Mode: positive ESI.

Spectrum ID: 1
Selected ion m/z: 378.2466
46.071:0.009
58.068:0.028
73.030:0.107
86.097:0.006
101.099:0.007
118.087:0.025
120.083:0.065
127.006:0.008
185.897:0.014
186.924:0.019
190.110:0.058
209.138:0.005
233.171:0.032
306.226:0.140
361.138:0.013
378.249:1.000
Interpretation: Best ion formula, uncertain: C18H36NO7+. A better scan would help confirm this. Confidence 0.74. Elutes at 179 s.
Annotated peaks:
- 73.030 C3H5O2+
- 86.097 C5H12N+
- 118.087 C5H12NO2+
- 120.083 C8H10N+
- 306.226 C15H32NO5+ (loss of C3H4O2)
- 378.249 C18H36NO7+ (precursor)

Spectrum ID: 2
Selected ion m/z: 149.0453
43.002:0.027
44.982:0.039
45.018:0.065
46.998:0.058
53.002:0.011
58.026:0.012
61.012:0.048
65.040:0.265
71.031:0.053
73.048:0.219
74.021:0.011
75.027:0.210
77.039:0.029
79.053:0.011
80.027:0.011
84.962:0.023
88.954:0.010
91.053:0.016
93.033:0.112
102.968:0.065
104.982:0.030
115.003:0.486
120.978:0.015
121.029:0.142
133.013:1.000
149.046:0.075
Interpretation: No confident match or formula. Elutes at 210 s.

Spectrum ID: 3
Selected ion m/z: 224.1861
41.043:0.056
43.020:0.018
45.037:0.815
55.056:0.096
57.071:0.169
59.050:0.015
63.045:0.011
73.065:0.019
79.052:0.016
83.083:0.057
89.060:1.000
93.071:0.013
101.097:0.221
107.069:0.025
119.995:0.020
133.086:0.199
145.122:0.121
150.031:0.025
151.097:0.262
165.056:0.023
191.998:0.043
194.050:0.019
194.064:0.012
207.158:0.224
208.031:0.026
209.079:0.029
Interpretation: Likely Triethylene glycol monobutyl ether, CCCCOCCOCCOCCO (C10H22O4, [M+NH4]+). Class: Organooxygen compounds. Confidence 0.83. Elutes at 213 s.
Annotated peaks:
- 55.056 C4H7+
- 57.071 C4H9+ (*CCCC)
- 89.060 C4H9O2+ (*CCOCCO)
- 101.097 C6H13O+ (*CCOCCCC)
- 145.122 C8H17O2+ (*CCOCCOCCCC)
- 151.097 C6H15O4+ (*OCCOCCOCCO)
- 207.158 C10H23O4+ (loss of NH3)
Possible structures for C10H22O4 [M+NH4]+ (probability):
- 0.83 Triethylene glycol monobutyl ether, CCCCOCCOCCOCCO
- 0.17 other

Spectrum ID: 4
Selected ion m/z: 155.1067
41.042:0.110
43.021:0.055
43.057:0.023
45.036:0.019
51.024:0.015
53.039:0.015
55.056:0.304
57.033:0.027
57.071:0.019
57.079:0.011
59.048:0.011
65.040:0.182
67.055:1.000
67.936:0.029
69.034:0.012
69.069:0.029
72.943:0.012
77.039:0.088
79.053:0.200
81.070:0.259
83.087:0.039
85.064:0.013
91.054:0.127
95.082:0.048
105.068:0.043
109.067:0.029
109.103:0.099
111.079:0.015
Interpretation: C9H15O2+; most likely C9H14O2 as [M+H]+. No structure assigned. Confidence 0.83. Elutes at 168 s.
Annotated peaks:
- 65.040 C5H5+ (loss of C4H10O2)
- 67.055 C5H7+ (loss of C4H8O2)
- 77.039 C6H5+ (loss of C3H10O2)
- 79.053 C6H7+ (loss of C3H8O2)
- 81.070 C6H9+ (loss of C3H6O2)
- 91.054 C7H7+ (loss of C2H8O2)

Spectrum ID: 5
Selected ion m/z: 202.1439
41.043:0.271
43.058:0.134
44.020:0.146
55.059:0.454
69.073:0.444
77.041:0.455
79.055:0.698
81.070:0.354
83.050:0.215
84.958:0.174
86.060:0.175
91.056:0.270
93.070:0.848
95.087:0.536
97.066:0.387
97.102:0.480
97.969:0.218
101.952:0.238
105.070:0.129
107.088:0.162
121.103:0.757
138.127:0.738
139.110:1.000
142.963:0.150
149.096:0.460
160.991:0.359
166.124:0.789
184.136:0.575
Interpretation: C10H20NO3+; most likely C10H19NO3 as [M+H]+. No structure assigned. Class: Fatty Acyls. Confidence 0.98. Elutes at 199 s.
Annotated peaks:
- 79.055 C6H7+
- 81.070 C6H9+
- 83.050 C5H7O+
- 86.060 C4H8NO+
- 91.056 C7H7+
- 93.070 C7H9+
- 95.087 C7H11+
- 97.066 C6H9O+
- 97.102 C7H13+
- 105.070 C8H9+ (loss of C2H11NO3)
- 121.103 C9H13+ (loss of CH7NO3)
- 138.127 C9H16N+ (loss of CH2O2 + H2O)
- 149.096 C10H13O+ (loss of 2 H2O + NH3)
- 166.124 C10H16NO+ (loss of 2 H2O)
Possible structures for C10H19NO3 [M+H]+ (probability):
- 0.43 10-amino-10-oxodecanoic acid, NC(=O)CCCCCCCCC(=O)O
- 0.57 other

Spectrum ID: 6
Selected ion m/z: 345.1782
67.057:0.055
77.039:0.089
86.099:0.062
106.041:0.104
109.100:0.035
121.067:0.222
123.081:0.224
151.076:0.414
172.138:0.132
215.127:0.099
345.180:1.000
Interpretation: Best ion formula, uncertain: C19H25N2O4+. A better scan would help confirm this. Confidence 0.75. Elutes at 170 s.
Annotated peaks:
- 77.039 C6H5+
- 109.100 C8H13+
- 123.081 C8H11O+
- 151.076 C9H11O2+
- 215.127 C11H19O4+
- 345.180 C19H25N2O4+ (precursor)

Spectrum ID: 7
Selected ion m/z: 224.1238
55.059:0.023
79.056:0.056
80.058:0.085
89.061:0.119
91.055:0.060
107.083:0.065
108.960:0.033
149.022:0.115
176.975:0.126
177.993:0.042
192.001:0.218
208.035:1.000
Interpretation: The ion is C10H19NNaO3+. Another ion of the same compound would help confirm this. Some main peaks are unassigned, so the spectrum may be mixed. Elutes at 200 s.

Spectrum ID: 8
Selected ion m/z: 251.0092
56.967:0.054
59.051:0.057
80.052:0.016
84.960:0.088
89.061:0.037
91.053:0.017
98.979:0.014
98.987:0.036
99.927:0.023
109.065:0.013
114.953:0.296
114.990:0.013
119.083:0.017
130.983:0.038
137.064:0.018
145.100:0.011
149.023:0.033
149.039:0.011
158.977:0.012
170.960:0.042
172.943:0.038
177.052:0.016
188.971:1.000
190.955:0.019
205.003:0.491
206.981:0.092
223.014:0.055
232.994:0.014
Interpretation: Likely inorganic or metal-containing ion. Confidence 0.80. Elutes at 212 s.

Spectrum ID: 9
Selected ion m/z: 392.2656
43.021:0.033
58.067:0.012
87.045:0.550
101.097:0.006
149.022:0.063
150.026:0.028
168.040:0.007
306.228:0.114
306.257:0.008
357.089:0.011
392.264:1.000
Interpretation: Small ions: 87.045 C4H7O2+. Elutes at 178 s.

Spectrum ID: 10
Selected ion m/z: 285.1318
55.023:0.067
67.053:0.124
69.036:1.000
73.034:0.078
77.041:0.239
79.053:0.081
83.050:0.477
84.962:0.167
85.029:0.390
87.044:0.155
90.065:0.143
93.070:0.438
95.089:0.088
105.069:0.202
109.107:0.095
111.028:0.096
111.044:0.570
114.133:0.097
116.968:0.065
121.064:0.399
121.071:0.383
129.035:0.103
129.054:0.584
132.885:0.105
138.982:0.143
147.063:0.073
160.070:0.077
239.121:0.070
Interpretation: Best ion formula, uncertain: C14H21O6+. A better scan would help confirm this. Confidence 0.71. Elutes at 169 s.
Annotated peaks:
- 67.053 C5H7+
- 79.053 C6H7+
- 83.050 C5H7O+
- 85.029 C4H5O2+
- 87.044 C4H7O2+
- 93.070 C7H9+
- 105.069 C8H9+
- 111.028 C2H7O5+
- 111.044 C6H7O2+
- 121.064 C8H9O+
- 129.035 C9H5O+
- 129.054 C6H9O3+

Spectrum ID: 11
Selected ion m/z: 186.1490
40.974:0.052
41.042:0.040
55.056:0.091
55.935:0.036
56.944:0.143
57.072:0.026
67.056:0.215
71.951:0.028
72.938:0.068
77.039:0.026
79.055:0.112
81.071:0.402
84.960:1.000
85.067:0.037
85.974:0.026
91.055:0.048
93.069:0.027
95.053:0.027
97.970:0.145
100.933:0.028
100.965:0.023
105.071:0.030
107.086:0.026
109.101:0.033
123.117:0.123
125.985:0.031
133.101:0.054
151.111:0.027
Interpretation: The ion is C10H20NO2+. A better scan would help confirm this. Some main peaks are unassigned, so the spectrum may be mixed. Elutes at 202 s.

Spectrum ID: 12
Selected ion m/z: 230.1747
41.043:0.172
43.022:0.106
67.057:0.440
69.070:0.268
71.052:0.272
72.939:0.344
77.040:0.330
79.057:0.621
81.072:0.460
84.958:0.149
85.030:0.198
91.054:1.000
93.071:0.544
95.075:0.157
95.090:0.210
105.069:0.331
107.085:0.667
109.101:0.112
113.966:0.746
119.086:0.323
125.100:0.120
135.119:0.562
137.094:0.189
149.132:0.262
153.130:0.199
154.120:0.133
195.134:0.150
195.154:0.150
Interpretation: C12H24NO3+; most likely C12H20O3 as [M+NH4]+. No structure assigned. Some main peaks are unassigned, so the spectrum may be mixed. Elutes at 208 s.

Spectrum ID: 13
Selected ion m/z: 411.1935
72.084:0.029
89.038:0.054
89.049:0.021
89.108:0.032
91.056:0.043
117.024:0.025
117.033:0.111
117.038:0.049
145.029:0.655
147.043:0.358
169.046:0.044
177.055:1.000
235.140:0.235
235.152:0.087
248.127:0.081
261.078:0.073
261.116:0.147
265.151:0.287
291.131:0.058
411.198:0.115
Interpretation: Likely COc1cc(C=CC(=O)NCCCCNC(=O)C=Cc2ccc(O)cc2)ccc1O (C23H26N2O5, [M+H]+). Class: Cinnamic acids and derivatives. Confidence 0.72. Elutes at 213 s.
Annotated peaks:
- 89.038 C7H5+
- 117.033 C8H5O+
- 145.029 C9H5O2+
- 177.055 C10H9O3+ feruloyl acylium
- 248.127 C14H18NO3+ (*CCCCNC(=O)C=Cc1ccc(O)c(OC)c1)
- 261.078 C14H13O5+
Possible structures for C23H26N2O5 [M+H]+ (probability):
- 0.72 COc1cc(C=CC(=O)NCCCCNC(=O)C=Cc2ccc(O)cc2)ccc1O
- 0.04 Coumaroyl feruloylputrescine, COc1cc(C=CC(=O)N(CCCCN)C(=O)C=Cc2ccc(O)cc2)ccc1O
- 0.24 other

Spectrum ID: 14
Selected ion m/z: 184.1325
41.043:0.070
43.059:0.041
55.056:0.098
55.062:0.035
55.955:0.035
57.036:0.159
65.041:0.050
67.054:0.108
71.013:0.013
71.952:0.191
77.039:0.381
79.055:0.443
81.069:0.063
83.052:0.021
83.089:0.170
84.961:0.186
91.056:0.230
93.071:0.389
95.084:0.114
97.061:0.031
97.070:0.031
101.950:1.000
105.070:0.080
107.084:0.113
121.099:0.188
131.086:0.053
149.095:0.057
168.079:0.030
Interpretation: The ion is C10H18NO2+. Some main peaks are unassigned, so the spectrum may be mixed. Elutes at 186 s.

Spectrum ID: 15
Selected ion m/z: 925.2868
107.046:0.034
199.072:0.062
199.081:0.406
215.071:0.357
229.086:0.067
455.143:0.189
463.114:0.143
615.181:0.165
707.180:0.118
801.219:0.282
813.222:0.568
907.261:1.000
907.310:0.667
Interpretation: The ion is C56H45O13+. A better scan would help confirm this. Some main peaks are unassigned, so the spectrum may be mixed. Elutes at 220 s.

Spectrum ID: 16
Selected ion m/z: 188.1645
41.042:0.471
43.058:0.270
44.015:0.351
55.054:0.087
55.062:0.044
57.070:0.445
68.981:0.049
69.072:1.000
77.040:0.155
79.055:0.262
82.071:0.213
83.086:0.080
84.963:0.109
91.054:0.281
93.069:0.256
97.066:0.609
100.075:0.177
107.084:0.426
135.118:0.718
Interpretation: C10H22NO2+; most likely C10H21NO2 as [M+H]+. No structure assigned. Class: Fatty Acyls. Confidence 0.93. Elutes at 205 s.
Annotated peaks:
- 55.054 C4H7+
- 57.070 C4H9+
- 77.040 C6H5+
- 79.055 C6H7+
- 83.086 C6H11+
- 91.054 C7H7+ (loss of C3H15NO2)
- 93.069 C7H9+ (loss of C3H13NO2)
- 97.066 C6H9O+ (loss of C4H13NO)
- 100.075 C5H10NO+ (loss of C5H12O)
- 135.118 C10H15+ (loss of 2 H2O + NH3)
Possible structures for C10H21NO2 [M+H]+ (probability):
- 0.12 10-hydroxydecanamide, NC(=O)CCCCCCCCCO (in silico)
- 0.05 10-amino-decanoic acid, NCCCCCCCCCC(=O)O
- 0.83 other

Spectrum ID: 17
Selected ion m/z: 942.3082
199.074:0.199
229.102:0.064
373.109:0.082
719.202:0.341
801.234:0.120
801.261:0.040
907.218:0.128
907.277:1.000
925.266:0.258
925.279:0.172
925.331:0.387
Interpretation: Best ion formula, uncertain: C56H48NO13+. A better scan would help confirm this. Confidence 0.86. Elutes at 221 s.
Annotated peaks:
- 199.074 C13H11O2+
- 229.102 C18H13+
- 373.109 C23H17O5+
- 801.234 C49H37O11+
- 907.277 C56H43O12+ (loss of H2O + NH3)

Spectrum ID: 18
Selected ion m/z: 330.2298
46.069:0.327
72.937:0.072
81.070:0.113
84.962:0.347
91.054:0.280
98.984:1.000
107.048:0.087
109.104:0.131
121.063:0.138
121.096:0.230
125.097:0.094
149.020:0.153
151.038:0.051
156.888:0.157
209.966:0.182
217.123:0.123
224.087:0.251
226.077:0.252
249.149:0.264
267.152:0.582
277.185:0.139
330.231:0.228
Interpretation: Small ions: 121.096 C4H13N2O2+, 81.070 C6H9+. Elutes at 191 s.

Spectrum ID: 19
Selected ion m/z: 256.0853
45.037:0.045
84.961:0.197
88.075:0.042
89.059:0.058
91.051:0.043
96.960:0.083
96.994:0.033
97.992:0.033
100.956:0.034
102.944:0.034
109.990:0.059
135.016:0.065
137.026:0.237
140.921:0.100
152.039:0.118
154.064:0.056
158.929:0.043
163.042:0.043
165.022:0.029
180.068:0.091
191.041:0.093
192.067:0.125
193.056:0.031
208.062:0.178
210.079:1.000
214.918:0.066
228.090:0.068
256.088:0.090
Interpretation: Likely calcium adduct ion: CaC10H18NO4+. Confidence 0.68. Elutes at 167 s.

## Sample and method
Source given for the study: unidentified soil organisms
MS platform: TripleTOF 5600
This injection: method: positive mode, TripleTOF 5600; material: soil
Study: Nitrogen deposition soil samples
